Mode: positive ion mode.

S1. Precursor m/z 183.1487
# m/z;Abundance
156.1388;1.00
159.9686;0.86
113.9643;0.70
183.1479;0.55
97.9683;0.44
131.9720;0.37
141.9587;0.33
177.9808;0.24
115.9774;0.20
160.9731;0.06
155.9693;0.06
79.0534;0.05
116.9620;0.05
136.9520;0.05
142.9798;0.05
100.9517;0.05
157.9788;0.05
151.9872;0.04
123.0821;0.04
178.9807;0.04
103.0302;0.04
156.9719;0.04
C10H19N2O+; most likely C10H18N2O as [M+H]+. No structure assigned. Some main peaks are unassigned, so the spectrum may be mixed. Retention time: 1.8 min.

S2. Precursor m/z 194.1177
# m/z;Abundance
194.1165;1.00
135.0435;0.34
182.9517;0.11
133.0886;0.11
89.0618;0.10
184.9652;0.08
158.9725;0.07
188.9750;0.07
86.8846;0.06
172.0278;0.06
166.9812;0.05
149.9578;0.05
C11H16NO2+; most likely C11H15NO2 as [M+H]+. No structure assigned. Retention time: 1.7 min.

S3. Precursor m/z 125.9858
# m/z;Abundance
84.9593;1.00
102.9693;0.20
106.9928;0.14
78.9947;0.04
Reads as inorganic or metal-containing ion. Confidence 0.80. Retention time: 1.6 min.

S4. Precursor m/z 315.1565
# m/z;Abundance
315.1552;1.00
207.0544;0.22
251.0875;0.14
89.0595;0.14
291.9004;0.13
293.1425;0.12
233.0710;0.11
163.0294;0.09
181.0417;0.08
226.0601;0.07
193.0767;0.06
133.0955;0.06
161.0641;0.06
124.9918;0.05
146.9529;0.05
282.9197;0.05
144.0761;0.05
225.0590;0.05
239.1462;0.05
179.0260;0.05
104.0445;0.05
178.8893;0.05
By mass alone: 144.0761 C5H10N3O2+, 89.0595 C4H9O2+. Commonly read as 89.0595 (polyethylene glycol unit), though other structures fit. Retention time: 1.6 min.

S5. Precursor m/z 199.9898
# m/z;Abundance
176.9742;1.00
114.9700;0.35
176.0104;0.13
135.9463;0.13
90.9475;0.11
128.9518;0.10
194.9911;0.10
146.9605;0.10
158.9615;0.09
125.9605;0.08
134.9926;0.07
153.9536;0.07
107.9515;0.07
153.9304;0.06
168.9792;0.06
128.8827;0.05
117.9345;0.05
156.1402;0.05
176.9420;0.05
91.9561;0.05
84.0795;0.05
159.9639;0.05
Reads as inorganic or metal-containing ion. Confidence 0.65. Retention time: 1.9 min.

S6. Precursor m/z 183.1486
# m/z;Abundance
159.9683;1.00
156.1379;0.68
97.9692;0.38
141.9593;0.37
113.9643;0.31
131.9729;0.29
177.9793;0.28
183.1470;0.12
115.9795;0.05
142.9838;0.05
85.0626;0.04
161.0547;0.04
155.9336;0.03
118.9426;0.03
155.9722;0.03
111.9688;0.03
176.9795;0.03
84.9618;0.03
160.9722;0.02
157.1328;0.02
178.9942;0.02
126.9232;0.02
C10H19N2O+; most likely C10H18N2O as [M+H]+. No structure assigned. Some main peaks are unassigned, so the spectrum may be mixed. Retention time: 1.8 min.

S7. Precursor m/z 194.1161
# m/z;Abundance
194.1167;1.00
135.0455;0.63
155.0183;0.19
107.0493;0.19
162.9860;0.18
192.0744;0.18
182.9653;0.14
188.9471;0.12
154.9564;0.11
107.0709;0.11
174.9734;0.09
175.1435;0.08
By mass alone: 107.0709 C4H11O3+, 107.0493 C7H7O+. Retention time: 1.9 min.

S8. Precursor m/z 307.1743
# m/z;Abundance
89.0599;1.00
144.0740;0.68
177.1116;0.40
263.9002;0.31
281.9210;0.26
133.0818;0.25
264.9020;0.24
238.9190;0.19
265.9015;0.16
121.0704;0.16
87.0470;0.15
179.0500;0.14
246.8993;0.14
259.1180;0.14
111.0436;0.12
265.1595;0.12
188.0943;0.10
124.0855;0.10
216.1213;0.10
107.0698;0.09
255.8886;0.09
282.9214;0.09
Ion formula probably C14H27O7+. Some main peaks are unassigned, so the spectrum may be mixed. Retention time: 1.6 min.

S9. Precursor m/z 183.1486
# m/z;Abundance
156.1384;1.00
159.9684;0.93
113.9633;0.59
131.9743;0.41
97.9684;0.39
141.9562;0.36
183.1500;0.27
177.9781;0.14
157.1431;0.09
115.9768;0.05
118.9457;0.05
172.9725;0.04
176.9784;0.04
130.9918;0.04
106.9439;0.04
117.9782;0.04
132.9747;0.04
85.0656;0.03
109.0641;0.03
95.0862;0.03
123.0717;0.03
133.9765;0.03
C10H19N2O+; most likely C10H18N2O as [M+H]+. No structure assigned. Some main peaks are unassigned, so the spectrum may be mixed. Retention time: 1.8 min.

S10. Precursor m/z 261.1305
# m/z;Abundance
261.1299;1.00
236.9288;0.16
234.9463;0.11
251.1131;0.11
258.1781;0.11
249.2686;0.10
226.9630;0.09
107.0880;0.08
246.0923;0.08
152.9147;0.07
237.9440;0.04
Ion formula probably C10H22NaO6+. This ion alone may not settle the call. Retention time: 1.7 min.

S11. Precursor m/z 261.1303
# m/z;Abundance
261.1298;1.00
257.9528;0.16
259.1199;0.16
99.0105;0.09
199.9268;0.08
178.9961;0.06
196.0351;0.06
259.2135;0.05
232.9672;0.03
Composition C10H22NaO6+; not identified further. This ion alone may not settle the call. Retention time: 1.9 min.

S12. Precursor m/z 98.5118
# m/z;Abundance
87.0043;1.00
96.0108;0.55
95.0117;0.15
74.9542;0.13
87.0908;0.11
No annotation. Retention time: 1.9 min.

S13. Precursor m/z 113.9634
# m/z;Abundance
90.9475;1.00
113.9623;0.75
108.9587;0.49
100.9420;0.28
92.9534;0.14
Reads as inorganic or metal-containing ion. Confidence 0.80. Retention time: 1.9 min.

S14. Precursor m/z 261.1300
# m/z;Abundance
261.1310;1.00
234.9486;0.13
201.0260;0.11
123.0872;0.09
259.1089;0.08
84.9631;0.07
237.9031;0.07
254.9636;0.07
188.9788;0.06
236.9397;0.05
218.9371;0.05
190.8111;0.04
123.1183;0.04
Ion formula probably C10H22NaO6+. This ion alone may not settle the call. Retention time: 1.8 min.

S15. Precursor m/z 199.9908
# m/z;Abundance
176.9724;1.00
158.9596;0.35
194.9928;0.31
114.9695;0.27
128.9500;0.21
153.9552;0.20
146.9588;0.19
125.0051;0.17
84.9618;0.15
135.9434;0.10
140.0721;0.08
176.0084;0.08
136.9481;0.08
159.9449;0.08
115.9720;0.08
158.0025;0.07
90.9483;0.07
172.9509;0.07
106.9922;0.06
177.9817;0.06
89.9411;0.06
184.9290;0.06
Reads as inorganic or metal-containing ion. Confidence 0.80. Retention time: 1.7 min.

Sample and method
Species: Homo sapiens
Acquired on: maXis
Preparation in this study: Fecal swab heads extracted with 90% ethanol-water, sonicated, dried and resuspended; reverse-phase C18 UHPLC on Bruker Impact HD qTOF, positive ESI, data-dependent MS/MS.
Extract: 90% ethanol-water
Material: feces (swab extract)
Data set: AMG Veg 500 09222016
Keywords: fecal, American Gut, plant eaters
Repository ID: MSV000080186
